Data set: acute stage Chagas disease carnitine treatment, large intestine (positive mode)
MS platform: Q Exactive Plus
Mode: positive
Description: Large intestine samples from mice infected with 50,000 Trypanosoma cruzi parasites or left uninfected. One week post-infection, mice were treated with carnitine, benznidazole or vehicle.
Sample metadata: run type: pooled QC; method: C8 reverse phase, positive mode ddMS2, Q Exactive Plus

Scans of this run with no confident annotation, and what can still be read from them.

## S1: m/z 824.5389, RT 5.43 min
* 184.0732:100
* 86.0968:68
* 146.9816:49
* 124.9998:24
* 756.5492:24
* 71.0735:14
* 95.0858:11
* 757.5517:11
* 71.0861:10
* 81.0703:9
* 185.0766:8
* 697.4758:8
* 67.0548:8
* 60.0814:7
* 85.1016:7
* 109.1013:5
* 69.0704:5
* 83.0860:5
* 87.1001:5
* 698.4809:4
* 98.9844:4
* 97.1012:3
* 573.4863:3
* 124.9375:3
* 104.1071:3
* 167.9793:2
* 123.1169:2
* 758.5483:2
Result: Tentative composition C43H80NNaO10P+. Another ion of the same compound would help confirm this. Estimated probability 0.88.
Annotated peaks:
- m/z 146.9816 C2H5NaO4P+
- m/z 109.1013 C8H13+
- m/z 95.0858 C7H11+
- m/z 86.0968 C5H12N+
- m/z 85.1016 C6H13+
- m/z 83.0860 C6H11+
- m/z 81.0703 C6H9+
- m/z 71.0861 C5H11+
- m/z 69.0704 C5H9+
- m/z 67.0548 C5H7+
- m/z 60.0814 C3H10N+

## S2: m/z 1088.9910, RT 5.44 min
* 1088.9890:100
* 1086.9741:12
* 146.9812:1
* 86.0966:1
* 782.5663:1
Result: Ion formula C70H131NNaO5+; adduct and structure open. Another ion of the same compound would help confirm this.

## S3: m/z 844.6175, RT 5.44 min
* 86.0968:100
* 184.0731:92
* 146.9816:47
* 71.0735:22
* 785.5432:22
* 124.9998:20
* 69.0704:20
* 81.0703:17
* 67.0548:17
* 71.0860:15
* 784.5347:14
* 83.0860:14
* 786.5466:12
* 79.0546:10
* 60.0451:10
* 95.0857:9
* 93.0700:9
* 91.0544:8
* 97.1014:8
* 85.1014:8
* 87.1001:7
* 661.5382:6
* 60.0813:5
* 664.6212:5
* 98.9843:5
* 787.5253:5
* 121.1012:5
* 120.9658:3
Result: Tentative composition C48H88NNaO7P+. Another ion of the same compound would help confirm this. Estimated probability 0.76.
Annotated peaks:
- m/z 786.5466 C44H78NNaO7P+ (loss of C4H10)
- m/z 785.5432 C45H79NaO7P+ (loss of C3H9N)
- m/z 664.6212 C40H83NNaO4+ (loss of C8H5O3P)
- m/z 146.9816 C2H5NaO4P+
- m/z 121.1012 C9H13+
- m/z 97.1014 C7H13+
- m/z 95.0857 C7H11+
- m/z 93.0700 C7H9+
- m/z 91.0544 C7H7+
- m/z 86.0968 C5H12N+
- m/z 85.1014 C6H13+
- m/z 83.0860 C6H11+
- m/z 81.0703 C6H9+
- m/z 79.0546 C6H7+
- m/z 71.0860 C5H11+
- m/z 69.0704 C5H9+
- m/z 67.0548 C5H7+
- m/z 60.0813 C3H10N+
- m/z 60.0451 C2H6NO+

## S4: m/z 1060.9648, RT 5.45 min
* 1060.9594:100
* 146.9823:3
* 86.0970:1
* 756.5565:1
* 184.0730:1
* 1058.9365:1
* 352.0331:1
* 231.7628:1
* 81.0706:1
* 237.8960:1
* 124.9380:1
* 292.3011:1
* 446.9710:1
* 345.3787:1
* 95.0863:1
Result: Tentative composition C68H127NNaO5+. Another ion of the same compound would help confirm this.

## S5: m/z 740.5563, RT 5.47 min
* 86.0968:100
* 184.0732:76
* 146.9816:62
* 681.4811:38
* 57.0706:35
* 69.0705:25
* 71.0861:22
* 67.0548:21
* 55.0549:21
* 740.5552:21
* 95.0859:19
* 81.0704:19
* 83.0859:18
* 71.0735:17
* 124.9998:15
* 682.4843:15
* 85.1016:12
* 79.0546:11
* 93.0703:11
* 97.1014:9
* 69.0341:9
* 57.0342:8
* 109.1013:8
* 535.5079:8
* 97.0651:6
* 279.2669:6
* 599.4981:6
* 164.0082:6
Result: Tentative composition C40H80NNaO7P+. Class: Glycerophospholipids. Estimated probability 0.71.
Annotated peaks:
- m/z 740.5552 precursor
- m/z 681.4811 C37H71NaO7P+ (loss of C3H9N)
- m/z 279.2669 C17H36NaO+
- m/z 164.0082 C2H8NNaO4P+
- m/z 146.9816 C2H5NaO4P+
- m/z 109.1013 C8H13+
- m/z 97.1014 C7H13+
- m/z 97.0651 C6H9O+
- m/z 95.0859 C7H11+
- m/z 93.0703 C7H9+
- m/z 86.0968 C5H12N+
- m/z 85.1016 C6H13+
- m/z 83.0859 C6H11+
- m/z 81.0704 C6H9+
- m/z 79.0546 C6H7+
- m/z 71.0861 C5H11+
- m/z 69.0705 C5H9+
- m/z 69.0341 C4H5O+
- m/z 67.0548 C5H7+
- m/z 57.0706 C4H9+
- m/z 57.0342 C3H5O+
- m/z 55.0549 C4H7+

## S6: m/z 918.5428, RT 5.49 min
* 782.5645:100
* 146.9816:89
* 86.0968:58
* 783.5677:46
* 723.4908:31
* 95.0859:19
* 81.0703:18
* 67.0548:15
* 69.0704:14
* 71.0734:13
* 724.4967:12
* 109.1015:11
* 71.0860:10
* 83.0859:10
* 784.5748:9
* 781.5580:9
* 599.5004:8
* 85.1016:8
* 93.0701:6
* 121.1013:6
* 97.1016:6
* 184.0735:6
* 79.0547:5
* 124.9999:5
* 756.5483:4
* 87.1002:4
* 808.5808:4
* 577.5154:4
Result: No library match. No confident formula. By mass alone: 121.1013 C9H13+, 109.1015 C8H13+, 97.1016 C7H13+, 95.0859 C7H11+, 93.0701 C7H9+, 86.0968 C5H12N+, 85.1016 C6H13+, 83.0859 C6H11+, 81.0703 C6H9+, 79.0547 C6H7+, 71.0860 C5H11+, 69.0704 C5H9+, 67.0548 C5H7+.

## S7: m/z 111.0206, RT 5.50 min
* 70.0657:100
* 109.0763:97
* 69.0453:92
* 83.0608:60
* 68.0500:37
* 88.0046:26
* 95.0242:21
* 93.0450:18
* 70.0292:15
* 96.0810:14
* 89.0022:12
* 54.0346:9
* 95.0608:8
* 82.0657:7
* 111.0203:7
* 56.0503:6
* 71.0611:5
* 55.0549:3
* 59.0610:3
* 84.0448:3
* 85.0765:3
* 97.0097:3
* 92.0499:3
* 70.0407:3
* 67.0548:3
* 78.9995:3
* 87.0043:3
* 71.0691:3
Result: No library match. No confident formula. By mass alone: 95.0242 C4H3N2O+.

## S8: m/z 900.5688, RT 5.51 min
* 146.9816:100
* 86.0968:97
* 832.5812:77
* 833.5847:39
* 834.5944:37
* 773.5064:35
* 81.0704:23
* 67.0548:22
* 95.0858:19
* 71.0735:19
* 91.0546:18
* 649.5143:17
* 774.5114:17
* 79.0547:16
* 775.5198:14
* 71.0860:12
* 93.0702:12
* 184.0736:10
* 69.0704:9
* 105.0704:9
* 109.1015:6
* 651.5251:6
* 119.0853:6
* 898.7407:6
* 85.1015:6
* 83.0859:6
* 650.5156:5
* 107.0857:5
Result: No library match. No confident formula. By mass alone: 119.0853 C9H11+, 109.1015 C8H13+, 105.0704 C8H9+, 95.0858 C7H11+, 93.0702 C7H9+, 91.0546 C7H7+, 86.0968 C5H12N+, 85.1015 C6H13+, 83.0859 C6H11+, 81.0704 C6H9+, 79.0547 C6H7+, 71.0860 C5H11+, 69.0704 C5H9+, 67.0548 C5H7+. Often a marker: 91.0546 (benzyl or tropylium); isomers are possible.

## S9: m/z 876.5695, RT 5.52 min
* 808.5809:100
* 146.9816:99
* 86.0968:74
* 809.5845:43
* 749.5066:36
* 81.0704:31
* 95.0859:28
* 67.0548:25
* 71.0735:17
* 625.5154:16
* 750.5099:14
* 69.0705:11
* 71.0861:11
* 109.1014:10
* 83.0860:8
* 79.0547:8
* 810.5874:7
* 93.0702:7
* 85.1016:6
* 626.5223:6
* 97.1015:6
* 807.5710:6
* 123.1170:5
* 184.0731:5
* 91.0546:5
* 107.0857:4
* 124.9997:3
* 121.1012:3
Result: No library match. No confident formula. By mass alone: 109.1014 C8H13+, 97.1015 C7H13+, 95.0859 C7H11+, 93.0702 C7H9+, 86.0968 C5H12N+, 85.1016 C6H13+, 83.0860 C6H11+, 81.0704 C6H9+, 79.0547 C6H7+, 71.0861 C5H11+, 69.0705 C5H9+, 67.0548 C5H7+.

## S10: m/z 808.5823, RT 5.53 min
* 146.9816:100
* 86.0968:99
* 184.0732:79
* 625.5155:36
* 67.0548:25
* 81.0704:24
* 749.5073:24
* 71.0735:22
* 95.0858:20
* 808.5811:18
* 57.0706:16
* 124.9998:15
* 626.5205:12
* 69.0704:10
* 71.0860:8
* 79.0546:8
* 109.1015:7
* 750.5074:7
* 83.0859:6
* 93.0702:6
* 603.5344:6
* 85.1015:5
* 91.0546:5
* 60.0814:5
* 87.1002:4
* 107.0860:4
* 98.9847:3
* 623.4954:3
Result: Tentative composition C44H84NNaO8P+. Class: Glycerophospholipids. Estimated probability 0.81.
Annotated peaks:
- m/z 808.5811 precursor
- m/z 750.5074 C40H74NNaO8P+ (loss of C4H10)
- m/z 749.5073 C41H75NaO8P+ (loss of C3H9N)
- m/z 146.9816 C2H5NaO4P+
- m/z 109.1015 C8H13+
- m/z 107.0860 C8H11+
- m/z 95.0858 C7H11+
- m/z 93.0702 C7H9+
- m/z 91.0546 C7H7+
- m/z 86.0968 C5H12N+
- m/z 85.1015 C6H13+
- m/z 83.0859 C6H11+
- m/z 81.0704 C6H9+
- m/z 79.0546 C6H7+
- m/z 71.0860 C5H11+
- m/z 69.0704 C5H9+
- m/z 67.0548 C5H7+
- m/z 60.0814 C3H10N+
- m/z 57.0706 C4H9+

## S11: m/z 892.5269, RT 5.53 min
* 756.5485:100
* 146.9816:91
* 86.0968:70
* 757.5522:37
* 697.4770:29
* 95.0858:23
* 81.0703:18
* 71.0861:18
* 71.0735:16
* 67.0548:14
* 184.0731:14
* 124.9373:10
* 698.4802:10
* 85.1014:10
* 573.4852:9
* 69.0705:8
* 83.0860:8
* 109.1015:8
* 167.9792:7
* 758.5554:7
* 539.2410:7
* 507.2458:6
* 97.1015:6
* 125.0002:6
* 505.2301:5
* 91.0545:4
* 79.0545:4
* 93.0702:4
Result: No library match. No confident formula. By mass alone: 109.1015 C8H13+, 97.1015 C7H13+, 95.0858 C7H11+, 86.0968 C5H12N+, 85.1014 C6H13+, 83.0860 C6H11+, 81.0703 C6H9+, 71.0861 C5H11+, 69.0705 C5H9+, 67.0548 C5H7+.

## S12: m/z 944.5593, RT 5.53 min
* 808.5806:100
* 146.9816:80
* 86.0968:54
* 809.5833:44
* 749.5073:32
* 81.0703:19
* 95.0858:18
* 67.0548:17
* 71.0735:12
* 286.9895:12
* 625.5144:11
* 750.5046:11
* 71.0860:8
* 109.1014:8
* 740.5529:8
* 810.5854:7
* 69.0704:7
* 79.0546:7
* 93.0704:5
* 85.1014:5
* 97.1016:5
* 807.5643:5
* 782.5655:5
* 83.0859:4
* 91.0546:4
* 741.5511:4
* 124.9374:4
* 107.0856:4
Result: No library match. No confident formula. By mass alone: 109.1014 C8H13+, 95.0858 C7H11+, 93.0704 C7H9+, 86.0968 C5H12N+, 81.0703 C6H9+, 79.0546 C6H7+, 71.0860 C5H11+, 69.0704 C5H9+, 67.0548 C5H7+.

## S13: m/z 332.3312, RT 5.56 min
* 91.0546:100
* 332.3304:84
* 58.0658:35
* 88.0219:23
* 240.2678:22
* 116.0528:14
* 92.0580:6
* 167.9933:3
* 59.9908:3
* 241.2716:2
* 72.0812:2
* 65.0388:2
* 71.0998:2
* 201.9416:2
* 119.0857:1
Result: Likely Benzyl-dimethyl-tetradecylammonium, CCCCCCCCCCCCCC[N+](C)(C)Cc1ccccc1 or a close isomer (C23H42N, [M]+). Class: Benzene and substituted derivatives. Estimated probability 0.79.
Candidates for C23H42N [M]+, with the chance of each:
- 79% Benzyl-dimethyl-tetradecylammonium, CCCCCCCCCCCCCC[N+](C)(C)Cc1ccccc1
- 21% other
Annotated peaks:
- m/z 332.3304 precursor
- m/z 91.0546 C7H7+
- m/z 58.0658 C3H8N+

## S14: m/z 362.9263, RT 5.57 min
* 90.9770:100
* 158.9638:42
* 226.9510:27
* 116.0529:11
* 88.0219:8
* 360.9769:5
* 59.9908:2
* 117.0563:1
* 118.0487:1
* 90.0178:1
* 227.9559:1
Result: Reads as inorganic or metal-containing ion. Estimated probability 0.80.

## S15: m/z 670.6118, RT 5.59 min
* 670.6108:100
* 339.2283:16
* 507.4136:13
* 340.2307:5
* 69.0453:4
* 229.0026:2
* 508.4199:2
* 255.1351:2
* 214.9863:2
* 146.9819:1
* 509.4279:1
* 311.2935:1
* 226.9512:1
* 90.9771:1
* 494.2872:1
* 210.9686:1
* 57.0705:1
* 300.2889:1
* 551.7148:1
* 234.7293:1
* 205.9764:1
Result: Ion formula C42H81NNaO3+; adduct and structure open. Another ion of the same compound would help confirm this.
